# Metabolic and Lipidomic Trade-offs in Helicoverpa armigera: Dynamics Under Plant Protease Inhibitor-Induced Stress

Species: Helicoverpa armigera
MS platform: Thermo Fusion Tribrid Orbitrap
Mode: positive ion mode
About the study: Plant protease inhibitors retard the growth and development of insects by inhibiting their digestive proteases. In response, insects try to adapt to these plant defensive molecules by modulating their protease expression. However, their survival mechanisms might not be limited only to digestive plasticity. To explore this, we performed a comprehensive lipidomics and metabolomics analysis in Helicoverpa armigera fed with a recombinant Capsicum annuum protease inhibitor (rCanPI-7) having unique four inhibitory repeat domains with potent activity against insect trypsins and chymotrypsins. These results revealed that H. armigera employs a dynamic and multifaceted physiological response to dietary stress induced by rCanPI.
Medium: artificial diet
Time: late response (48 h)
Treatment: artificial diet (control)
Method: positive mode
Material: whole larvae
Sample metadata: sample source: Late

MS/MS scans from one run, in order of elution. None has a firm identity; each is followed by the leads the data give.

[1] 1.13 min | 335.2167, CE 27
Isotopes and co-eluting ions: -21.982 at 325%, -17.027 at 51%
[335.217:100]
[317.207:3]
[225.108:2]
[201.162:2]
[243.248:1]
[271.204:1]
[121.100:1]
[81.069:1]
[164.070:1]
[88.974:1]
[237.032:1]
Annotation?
Ion formula probably C18H32NaO4+. Another ion of the same compound would help confirm this. Estimated probability 0.79.
Peaks:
335.217 = C18H32NaO4+ precursor
317.207 = C18H30NaO3+ loss of H2O
271.204 = C17H28NaO+ loss of CH2O2 + H2O
225.108 = C10H18NaO4+
201.162 = C15H21+
121.100 = C9H13+
81.069 = C6H9+

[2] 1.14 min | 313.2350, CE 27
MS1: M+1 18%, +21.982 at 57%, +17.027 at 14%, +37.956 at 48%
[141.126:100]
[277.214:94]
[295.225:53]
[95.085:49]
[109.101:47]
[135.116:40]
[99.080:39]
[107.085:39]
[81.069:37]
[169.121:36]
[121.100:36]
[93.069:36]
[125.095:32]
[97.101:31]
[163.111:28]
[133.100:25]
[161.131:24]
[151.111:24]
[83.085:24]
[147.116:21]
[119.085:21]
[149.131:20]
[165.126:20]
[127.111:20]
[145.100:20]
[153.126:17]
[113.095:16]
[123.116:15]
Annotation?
Ion formula probably C18H33O4+. Another ion of the same compound would help confirm this. Estimated probability 0.89.
Peaks:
295.225 = C18H31O3+ loss of H2O
277.214 = C18H29O2+ loss of 2 H2O
169.121 = C10H17O2+
165.126 = C11H17O+
163.111 = C11H15O+
161.131 = C12H17+
153.126 = C10H17O+
151.111 = C10H15O+
149.131 = C11H17+
147.116 = C11H15+
145.100 = C11H13+
141.126 = C9H17O+
135.116 = C10H15+
133.100 = C10H13+
127.111 = C8H15O+
125.095 = C8H13O+
123.116 = C9H15+
121.100 = C9H13+
119.085 = C9H11+
113.095 = C7H13O+
109.101 = C8H13+
107.085 = C8H11+
99.080 = C6H11O+
97.101 = C7H13+
95.085 = C7H11+
93.069 = C7H9+
83.085 = C6H11+
81.069 = C6H9+

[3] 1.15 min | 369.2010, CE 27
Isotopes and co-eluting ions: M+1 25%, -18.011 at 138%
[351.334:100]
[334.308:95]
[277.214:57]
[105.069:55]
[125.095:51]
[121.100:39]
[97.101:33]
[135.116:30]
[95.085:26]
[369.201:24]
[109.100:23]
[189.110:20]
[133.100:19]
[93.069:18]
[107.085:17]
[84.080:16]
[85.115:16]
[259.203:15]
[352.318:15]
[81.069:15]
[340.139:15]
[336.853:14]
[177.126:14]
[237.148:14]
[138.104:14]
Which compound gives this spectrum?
Small ions: 135.116 C10H15+, 121.100 C9H13+, 109.100 C8H13+, 107.085 C8H11+, 97.101 C7H13+, 95.085 C7H11+, 93.069 C7H9+, 84.080 C5H10N+, 81.069 C6H9+. Often a marker: 84.080 (lysine or pipecolate immonium); isomers are possible. Formula: undetermined. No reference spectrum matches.

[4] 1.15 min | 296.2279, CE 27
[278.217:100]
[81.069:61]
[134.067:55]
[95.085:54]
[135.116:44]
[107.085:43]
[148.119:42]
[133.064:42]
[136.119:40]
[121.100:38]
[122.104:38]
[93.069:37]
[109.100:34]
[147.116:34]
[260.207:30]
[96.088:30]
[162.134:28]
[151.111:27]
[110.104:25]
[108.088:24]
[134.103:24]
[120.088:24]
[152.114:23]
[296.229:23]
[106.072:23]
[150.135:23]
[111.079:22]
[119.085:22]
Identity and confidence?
Ion formula probably C18H31O3+. What was isolated is the M+1 isotope of that ion. The spectrum may be mixed.

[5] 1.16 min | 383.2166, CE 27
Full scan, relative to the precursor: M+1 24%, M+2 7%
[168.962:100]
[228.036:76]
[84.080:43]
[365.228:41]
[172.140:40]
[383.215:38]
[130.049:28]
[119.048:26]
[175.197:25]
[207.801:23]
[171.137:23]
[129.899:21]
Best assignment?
Small ions: 130.049 C5H8NO3+, 84.080 C5H10N+. Often a marker: 84.080 (lysine or pipecolate immonium); isomers are possible. Formula: undetermined. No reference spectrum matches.

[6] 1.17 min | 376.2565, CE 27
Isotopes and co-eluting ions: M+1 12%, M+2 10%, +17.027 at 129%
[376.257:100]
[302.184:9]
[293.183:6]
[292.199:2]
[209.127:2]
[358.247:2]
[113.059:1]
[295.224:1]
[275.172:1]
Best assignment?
Likely CC(C)(C)C(=O)Nc1cc(NC(=O)C(C)(C)C)cc(NC(=O)C(C)(C)C)c1 (C21H33N3O3, [M+H]+). Estimated probability 0.75.
Chance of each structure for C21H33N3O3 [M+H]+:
0.75 CC(C)(C)C(=O)Nc1cc(NC(=O)C(C)(C)C)cc(NC(=O)C(C)(C)C)c1
0.25 other
Peaks:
376.257 = C21H34N3O3+ precursor
358.247 = C21H32N3O2+ loss of H2O
302.184 = C17H24N3O2+ loss of C4H10O
295.224 = C18H31O3+ loss of C3H3N3
293.183 = C16H25N2O3+ loss of C5H9N
292.199 = C16H26N3O2+ (piece *Nc1cc(NC(=O)C(C)(C)C)cc(NC(=O)C(C)(C)C)c1)
275.172 = C16H23N2O2+ (piece *c1cc(NC(=O)C(C)(C)C)cc(NC(=O)C(C)(C)C)c1)
209.127 = C11H17N2O2+
113.059 = C6H9O2+

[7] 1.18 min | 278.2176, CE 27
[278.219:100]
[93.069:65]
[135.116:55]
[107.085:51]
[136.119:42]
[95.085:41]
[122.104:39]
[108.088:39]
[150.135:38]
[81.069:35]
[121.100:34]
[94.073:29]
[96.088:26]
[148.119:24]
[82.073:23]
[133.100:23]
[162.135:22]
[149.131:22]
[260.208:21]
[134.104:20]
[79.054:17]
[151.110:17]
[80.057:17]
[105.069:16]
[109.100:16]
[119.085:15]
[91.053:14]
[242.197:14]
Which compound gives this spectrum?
Ion formula probably C18H29O2+. What was isolated is the M+1 isotope of that ion. Estimated probability 0.74.

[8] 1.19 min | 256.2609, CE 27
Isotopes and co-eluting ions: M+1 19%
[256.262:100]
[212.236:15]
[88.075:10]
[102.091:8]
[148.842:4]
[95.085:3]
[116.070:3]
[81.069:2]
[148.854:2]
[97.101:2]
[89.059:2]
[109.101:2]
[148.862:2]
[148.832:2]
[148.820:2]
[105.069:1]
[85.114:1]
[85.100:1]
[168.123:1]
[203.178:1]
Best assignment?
C16H34NO+; most likely C16H33NO as [M+H]+. No structure assigned. This scan alone may not settle the call. Estimated probability 0.88.
Chance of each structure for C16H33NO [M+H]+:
0.41 Palmitamide, CCCCCCCCCCCCCCCC(N)=O
0.59 other
Peaks:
256.262 = C16H34NO+ precursor
212.236 = C14H30N+ loss of C2H4O
109.101 = C8H13+
102.091 = C5H12NO+
97.101 = C7H13+
95.085 = C7H11+
88.075 = C4H10NO+
85.100 = C6H13+
81.069 = C6H9+

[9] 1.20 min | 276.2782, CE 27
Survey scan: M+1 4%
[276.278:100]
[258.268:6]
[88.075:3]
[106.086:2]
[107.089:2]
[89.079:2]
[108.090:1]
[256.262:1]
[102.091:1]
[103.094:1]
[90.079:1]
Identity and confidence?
Formula: undetermined. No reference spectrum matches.

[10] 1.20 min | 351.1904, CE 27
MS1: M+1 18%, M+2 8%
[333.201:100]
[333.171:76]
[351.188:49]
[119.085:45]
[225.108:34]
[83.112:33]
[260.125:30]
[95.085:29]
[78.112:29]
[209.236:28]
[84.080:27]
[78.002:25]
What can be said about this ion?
Losses from the precursor: C3H9NO2 to 260.125. Small ions: 119.085 C9H11+, 95.085 C7H11+, 84.080 C5H10N+. Often a marker: 84.080 (lysine or pipecolate immonium); isomers are possible. Formula: undetermined. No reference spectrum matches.

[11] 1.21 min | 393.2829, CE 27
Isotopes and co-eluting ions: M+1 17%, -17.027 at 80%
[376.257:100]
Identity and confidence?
Ion formula probably C21H37N4O3+. Another ion of the same compound would help confirm this. Estimated probability 0.56.
Peaks:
376.257 = C21H34N3O3+ loss of NH3

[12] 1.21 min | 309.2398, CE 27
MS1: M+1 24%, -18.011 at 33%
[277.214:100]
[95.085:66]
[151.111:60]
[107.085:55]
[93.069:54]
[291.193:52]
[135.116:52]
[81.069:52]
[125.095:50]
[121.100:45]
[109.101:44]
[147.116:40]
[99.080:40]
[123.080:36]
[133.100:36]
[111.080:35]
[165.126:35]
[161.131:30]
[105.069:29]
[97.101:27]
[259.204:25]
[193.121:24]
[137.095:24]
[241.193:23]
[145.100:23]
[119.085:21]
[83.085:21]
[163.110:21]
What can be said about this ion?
Likely the lipid FA 18:3;O methyl ester (C19H32O3, [M+H]+). Estimated probability 0.72.
Peaks:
277.214 = C18H29O2+ loss of CH4O
259.204 = C18H27O+ loss of CH6O2
241.193 = C18H25+ loss of CH8O3
193.121 = C12H17O2+
165.126 = C11H17O+
163.110 = C11H15O+
161.131 = C12H17+
151.111 = C10H15O+
147.116 = C11H15+
145.100 = C11H13+
137.095 = C9H13O+
135.116 = C10H15+
133.100 = C10H13+
125.095 = C8H13O+
123.080 = C8H11O+
121.100 = C9H13+
119.085 = C9H11+
111.080 = C7H11O+
109.101 = C8H13+
107.085 = C8H11+
105.069 = C8H9+
99.080 = C6H11O+
97.101 = C7H13+
95.085 = C7H11+
93.069 = C7H9+
83.085 = C6H11+
81.069 = C6H9+

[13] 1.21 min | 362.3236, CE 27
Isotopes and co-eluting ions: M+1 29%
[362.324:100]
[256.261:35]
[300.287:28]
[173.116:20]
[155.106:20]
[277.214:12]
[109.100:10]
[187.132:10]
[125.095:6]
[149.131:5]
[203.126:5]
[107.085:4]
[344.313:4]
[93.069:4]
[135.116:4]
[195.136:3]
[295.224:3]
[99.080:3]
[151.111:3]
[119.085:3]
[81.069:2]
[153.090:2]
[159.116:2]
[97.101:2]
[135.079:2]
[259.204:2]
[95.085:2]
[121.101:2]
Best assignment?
Ion formula probably C20H44NO4+. Estimated probability 0.73.
Peaks:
362.324 = C20H44NO4+ precursor
344.313 = C20H42NO3+ loss of H2O
300.287 = C18H38NO2+ loss of C2H6O2
256.261 = C16H34NO+
195.136 = C12H19O2+
187.132 = C10H19O3+
173.116 = C9H17O3+
159.116 = C12H15+
155.106 = C9H15O2+
153.090 = C9H13O2+
151.111 = C10H15O+
149.131 = C11H17+
135.116 = C10H15+
135.079 = C9H11O+
125.095 = C8H13O+
121.101 = C9H13+
119.085 = C9H11+
109.100 = C8H13+
107.085 = C8H11+
99.080 = C6H11O+
97.101 = C7H13+
95.085 = C7H11+
93.069 = C7H9+
81.069 = C6H9+

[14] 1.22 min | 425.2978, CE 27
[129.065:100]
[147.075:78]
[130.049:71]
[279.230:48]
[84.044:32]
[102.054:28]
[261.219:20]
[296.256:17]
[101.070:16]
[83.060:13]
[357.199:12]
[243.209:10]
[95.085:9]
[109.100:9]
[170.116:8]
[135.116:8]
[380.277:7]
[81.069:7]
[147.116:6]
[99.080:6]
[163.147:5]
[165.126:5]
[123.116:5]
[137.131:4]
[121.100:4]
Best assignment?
C23H41N2O5+; most likely C23H40N2O5 as [M+H]+. No structure assigned. Likely class: Carboxylic acids and derivatives. This scan alone may not settle the call. Estimated probability 0.76. The spectrum may be mixed.
Peaks:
380.277 = C22H38NO4+ loss of CH3NO
296.256 = C18H34NO2+
279.230 = C18H31O2+
261.219 = C18H29O+
243.209 = C18H27+
170.116 = C9H16NO2+
165.126 = C11H17O+
163.147 = C12H19+
147.116 = C11H15+
147.075 = C5H11N2O3+
137.131 = C10H17+
135.116 = C10H15+
130.049 = C5H8NO3+
129.065 = C5H9N2O2+
123.116 = C9H15+
121.100 = C9H13+
109.100 = C8H13+
102.054 = C4H8NO2+
101.070 = C4H9N2O+
99.080 = C6H11O+
95.085 = C7H11+
84.044 = C4H6NO+
83.060 = C4H7N2+
81.069 = C6H9+

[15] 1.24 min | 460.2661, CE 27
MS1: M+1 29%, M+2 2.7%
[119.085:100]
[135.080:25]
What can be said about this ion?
Small ions: 119.085 C9H11+. Tentative formulas, best first: C21H38N3O8+ 0.32; C26H38NO6+ 0.18. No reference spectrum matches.
